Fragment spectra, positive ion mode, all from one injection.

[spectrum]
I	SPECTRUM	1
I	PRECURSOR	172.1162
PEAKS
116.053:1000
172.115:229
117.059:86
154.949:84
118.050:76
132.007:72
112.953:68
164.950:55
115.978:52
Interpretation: Ion formula C9H18NS+; adduct and structure open. A better scan would help confirm this. Estimated probability 0.97. Retention 11.4 min.
Peak formulas, by exact mass: 116.053 C5H10NS+ (loss of C4H8); 172.115 C9H18NS+ (precursor)
Possible structures for C9H17NS [M+H]+ (probability): CC1=NC(CC(C)C)SC1C (12%); not listed (88%)

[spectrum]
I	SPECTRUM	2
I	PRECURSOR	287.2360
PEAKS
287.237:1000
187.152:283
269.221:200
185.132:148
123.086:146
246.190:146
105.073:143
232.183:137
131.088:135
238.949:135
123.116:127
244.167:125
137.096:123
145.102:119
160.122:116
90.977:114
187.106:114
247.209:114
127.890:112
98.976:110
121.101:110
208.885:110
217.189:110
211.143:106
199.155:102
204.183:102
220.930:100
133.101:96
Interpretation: Ion formula probably C20H31O+. A better scan would help confirm this. Retention 11.4 min.

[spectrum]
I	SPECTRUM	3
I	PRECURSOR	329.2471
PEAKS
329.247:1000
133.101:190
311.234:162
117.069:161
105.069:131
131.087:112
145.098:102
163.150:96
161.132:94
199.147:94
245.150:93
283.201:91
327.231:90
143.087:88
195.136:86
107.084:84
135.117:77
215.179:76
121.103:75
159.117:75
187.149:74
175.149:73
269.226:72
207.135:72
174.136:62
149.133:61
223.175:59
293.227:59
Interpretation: Ion formula probably C22H33O2+. Estimated probability 0.85. Retention 11.6 min.
Peak formulas, by exact mass: 105.069 C8H9+; 107.084 C8H11+; 117.069 C9H9+; 121.103 C9H13+; 131.087 C10H11+ (loss of C12H22O2); 133.101 C10H13+ (loss of C12H20O2); 135.117 C10H15+ (loss of C12H18O2); 143.087 C11H11+ (loss of C11H22O2); 149.133 C11H17+ (loss of C11H16O2); 159.117 C12H15+ (loss of C10H18O2); 161.132 C12H17+ (loss of C10H16O2); 175.149 C13H19+ (loss of C9H14O2); 187.149 C14H19+ (loss of C8H14O2); 195.136 C12H19O2+ (loss of C10H14); 199.147 C15H19+ (loss of C7H14O2); 215.179 C16H23+ (loss of C6H10O2); 269.226 C20H29+ (loss of C2H4O2); 293.227 C22H29+ (loss of 2 H2O); 311.234 C22H31O+ (loss of H2O); 329.247 C22H33O2+ (precursor)
Possible structures for C22H32O2 [M+H]+ (probability): CC(=O)OCC=C(C)C=CC=C(C)C=CC1=C(C)C(C)(C)CCC1 (11%); CC(=O)OCC(C)=CC=CC=C(C)C=CC1=C(C)CCCC1(C)C (6%); not listed (83%)

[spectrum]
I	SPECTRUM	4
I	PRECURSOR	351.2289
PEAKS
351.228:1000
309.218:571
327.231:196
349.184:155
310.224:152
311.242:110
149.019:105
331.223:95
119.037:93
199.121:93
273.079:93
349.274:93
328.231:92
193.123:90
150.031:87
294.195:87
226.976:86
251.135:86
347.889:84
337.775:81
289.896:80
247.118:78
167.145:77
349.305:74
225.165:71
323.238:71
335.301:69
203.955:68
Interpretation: Ion formula C22H32NaO2+; adduct and structure open. This ion alone may not settle the call. Retention 11.7 min.

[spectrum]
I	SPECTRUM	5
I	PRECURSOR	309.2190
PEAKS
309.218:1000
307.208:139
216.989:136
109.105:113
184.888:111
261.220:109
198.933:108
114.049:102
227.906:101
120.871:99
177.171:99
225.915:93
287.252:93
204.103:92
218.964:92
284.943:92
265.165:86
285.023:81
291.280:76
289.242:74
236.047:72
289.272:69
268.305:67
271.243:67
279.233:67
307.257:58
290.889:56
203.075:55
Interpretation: Ion formula probably C20H30NaO+. This ion alone may not settle the call. Retention 11.7 min.

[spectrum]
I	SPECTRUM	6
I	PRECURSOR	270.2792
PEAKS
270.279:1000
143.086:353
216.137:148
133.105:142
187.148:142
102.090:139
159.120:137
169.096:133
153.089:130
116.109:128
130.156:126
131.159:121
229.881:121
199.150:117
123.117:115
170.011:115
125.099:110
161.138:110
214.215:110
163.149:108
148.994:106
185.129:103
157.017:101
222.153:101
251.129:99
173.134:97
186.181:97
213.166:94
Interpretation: Precursor loses C4H8 to 214.215. Formula: undetermined. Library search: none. Retention 11.7 min.

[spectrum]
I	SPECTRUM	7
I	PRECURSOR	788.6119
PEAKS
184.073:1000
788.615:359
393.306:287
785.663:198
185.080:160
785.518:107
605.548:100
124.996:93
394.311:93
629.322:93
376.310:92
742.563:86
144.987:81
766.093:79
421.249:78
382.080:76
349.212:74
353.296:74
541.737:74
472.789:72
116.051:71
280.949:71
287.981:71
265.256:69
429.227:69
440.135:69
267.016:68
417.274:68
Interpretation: Tentatively the lipid PC 36:1 (C44H86NO8P, [M+H]+). Estimated probability 0.57. Retention 11.8 min.
Peak formulas, by exact mass: 185.080 C9H13O4+; 788.615 C44H87NO8P+ (precursor)

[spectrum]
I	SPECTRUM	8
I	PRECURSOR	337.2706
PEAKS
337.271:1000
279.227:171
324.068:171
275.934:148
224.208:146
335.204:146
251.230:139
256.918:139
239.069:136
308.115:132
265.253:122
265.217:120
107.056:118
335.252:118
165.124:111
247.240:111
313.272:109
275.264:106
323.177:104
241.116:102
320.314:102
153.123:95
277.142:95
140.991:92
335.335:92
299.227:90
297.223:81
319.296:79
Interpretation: Ion formula probably C19H38NaO3+. This ion alone may not settle the call. Retention 11.8 min.

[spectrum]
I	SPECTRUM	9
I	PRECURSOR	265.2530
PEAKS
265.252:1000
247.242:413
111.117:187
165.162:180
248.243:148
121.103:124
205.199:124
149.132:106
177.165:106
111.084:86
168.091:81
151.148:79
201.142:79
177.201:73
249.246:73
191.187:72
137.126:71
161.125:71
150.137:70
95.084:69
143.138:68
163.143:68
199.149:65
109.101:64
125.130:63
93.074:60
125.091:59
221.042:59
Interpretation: Ion formula C18H33O+; adduct and structure open. Retention 11.9 min.

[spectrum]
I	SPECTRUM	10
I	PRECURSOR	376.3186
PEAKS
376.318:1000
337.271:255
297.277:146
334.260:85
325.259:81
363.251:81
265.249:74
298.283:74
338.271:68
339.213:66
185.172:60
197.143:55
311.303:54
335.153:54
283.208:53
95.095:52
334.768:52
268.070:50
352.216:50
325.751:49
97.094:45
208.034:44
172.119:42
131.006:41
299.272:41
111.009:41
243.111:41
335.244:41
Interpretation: Ion formula probably C24H42NO2+. A better scan would help confirm this. Retention 11.9 min.

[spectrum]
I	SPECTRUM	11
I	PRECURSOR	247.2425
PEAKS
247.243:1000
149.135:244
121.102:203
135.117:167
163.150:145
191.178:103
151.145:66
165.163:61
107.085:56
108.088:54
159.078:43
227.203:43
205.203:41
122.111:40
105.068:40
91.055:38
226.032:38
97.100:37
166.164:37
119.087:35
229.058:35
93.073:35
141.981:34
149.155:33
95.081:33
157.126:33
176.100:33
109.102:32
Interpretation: Ion formula probably C18H31+. Retention 11.9 min.

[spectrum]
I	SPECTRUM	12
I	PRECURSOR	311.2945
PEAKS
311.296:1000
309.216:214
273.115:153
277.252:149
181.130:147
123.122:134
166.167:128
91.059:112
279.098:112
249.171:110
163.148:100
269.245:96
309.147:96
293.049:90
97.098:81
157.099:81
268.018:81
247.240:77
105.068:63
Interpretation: Ion formula probably C20H39O2+. A better scan would help confirm this. Retention 12.0 min.

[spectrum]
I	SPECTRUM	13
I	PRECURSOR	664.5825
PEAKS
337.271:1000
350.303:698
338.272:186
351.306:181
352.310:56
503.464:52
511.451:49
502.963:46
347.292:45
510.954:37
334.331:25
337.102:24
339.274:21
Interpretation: Ion formula probably C39H79NNaO5+. Estimated probability 0.50. Retention 12.0 min.
Peak formulas, by exact mass: 503.464 C30H63O5+ (loss of C9H16NNa)

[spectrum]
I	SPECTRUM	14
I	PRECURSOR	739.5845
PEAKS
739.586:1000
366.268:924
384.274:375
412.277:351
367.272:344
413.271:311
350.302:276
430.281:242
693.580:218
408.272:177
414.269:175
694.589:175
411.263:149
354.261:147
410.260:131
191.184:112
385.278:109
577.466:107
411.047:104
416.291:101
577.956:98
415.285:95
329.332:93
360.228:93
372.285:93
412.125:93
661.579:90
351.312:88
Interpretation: Precursor loses CH2O2 to 693.580. Formula: undetermined. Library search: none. Retention 12.0 min.

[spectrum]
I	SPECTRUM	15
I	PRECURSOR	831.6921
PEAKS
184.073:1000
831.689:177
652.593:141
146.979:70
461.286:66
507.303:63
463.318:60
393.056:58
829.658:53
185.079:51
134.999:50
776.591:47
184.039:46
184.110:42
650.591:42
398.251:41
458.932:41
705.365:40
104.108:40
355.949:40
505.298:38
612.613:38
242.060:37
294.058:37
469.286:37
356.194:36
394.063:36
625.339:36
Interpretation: Ion formula probably C47H96N2O7P+. A better scan would help confirm this. Estimated probability 0.68. Retention 12.1 min.
Peak formulas, by exact mass: 184.039 C11H6NO2+; 184.073 C5H15NO4P+; 463.318 C24H48O6P+; 831.689 C47H96N2O7P+ (precursor)

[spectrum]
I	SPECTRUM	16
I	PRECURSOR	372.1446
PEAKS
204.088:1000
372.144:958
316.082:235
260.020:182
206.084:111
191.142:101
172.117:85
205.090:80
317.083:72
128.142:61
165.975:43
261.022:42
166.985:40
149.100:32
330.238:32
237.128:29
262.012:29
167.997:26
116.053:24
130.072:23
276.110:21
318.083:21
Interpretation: Precursor loses C4H8 to 316.082. Small ions: 128.142 C8H18N+. Formula: undetermined. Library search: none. Retention 12.1 min.

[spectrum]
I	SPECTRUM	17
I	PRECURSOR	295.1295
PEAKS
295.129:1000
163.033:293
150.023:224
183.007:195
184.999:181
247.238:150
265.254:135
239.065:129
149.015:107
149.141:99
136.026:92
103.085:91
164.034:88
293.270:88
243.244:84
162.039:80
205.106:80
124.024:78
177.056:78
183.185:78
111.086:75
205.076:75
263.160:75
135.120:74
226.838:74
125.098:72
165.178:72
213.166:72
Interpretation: Precursor loses C4H8 to 239.065. Small ions: 103.085 C4H11N2O+. Formula: undetermined. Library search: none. Retention 12.1 min.

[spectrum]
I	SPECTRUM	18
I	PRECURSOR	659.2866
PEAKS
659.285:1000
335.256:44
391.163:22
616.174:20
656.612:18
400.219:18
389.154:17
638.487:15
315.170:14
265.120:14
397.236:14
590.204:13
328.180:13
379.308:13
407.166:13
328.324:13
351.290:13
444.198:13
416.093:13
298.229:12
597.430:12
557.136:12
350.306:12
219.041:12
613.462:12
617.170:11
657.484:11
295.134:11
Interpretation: Ion formula probably C33H50NaO8P2+. This ion alone may not settle the call. Estimated probability 0.73. Retention 12.2 min.

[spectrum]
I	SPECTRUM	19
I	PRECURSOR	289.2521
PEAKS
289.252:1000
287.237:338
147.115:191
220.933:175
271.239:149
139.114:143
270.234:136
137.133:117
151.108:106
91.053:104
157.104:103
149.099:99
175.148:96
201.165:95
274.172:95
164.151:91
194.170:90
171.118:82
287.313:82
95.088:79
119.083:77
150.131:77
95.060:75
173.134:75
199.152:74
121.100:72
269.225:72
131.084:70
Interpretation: Ion formula probably C20H33O+. Retention 12.3 min.

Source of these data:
Source given for the study: mixed oral bacterial isolates
Mass spectrometer: maXis
Run details: material: biofilm extract
Project: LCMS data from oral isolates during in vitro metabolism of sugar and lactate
